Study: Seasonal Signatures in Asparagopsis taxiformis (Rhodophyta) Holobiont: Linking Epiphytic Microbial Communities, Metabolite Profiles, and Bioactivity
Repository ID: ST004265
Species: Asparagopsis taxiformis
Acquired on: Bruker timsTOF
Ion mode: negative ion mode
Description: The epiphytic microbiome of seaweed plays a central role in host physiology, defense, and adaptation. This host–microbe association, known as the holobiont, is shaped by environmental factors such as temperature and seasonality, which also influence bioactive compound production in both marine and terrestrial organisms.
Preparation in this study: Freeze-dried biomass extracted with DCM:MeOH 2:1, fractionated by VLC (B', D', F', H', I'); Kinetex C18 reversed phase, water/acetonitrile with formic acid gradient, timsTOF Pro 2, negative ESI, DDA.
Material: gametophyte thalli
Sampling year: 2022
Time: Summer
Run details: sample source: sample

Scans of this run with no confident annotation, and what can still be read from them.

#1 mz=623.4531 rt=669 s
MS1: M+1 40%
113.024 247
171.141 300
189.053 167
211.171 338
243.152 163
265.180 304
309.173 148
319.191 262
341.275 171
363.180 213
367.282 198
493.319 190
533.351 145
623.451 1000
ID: Best ion formula, uncertain: C36H63O8-. This scan alone may not settle the call.

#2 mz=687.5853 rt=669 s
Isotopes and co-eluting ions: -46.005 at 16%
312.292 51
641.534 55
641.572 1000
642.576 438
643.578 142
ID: Reads as inorganic or metal-containing ion.

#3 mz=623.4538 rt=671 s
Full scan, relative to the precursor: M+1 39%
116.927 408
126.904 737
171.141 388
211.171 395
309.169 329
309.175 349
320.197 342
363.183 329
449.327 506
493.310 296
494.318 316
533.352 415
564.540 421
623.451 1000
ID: Best ion formula, uncertain: C36H63O8-. This scan alone may not settle the call. Some main peaks are unassigned, so the spectrum may be mixed.
